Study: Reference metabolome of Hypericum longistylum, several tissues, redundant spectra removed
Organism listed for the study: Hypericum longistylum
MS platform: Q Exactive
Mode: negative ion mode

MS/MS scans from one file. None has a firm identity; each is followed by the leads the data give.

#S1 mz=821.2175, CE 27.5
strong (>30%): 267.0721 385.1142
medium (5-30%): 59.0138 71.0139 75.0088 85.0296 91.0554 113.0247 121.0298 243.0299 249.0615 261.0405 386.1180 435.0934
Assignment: Fragments with one fitting formula: 113.0247 C5H5O3-, 91.0554 C7H7-, 85.0296 C4H5O2-, 75.0088 C2H3O3-, 71.0139 C3H3O2-, 59.0138 C2H3O2-.

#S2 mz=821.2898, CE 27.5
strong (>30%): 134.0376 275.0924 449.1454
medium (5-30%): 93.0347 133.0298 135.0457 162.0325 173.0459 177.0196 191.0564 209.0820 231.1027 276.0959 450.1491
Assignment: Fragments with one fitting formula: 173.0459 C7H9O5-, 93.0347 C6H5O-.

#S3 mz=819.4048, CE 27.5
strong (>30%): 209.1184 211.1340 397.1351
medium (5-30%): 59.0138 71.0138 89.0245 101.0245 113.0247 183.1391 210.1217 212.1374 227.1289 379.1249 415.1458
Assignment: Fragments with one fitting formula: 113.0247 C5H5O3-, 101.0245 C4H5O3-, 89.0245 C3H5O3-, 71.0138 C3H3O2-, 59.0138 C2H3O2-.
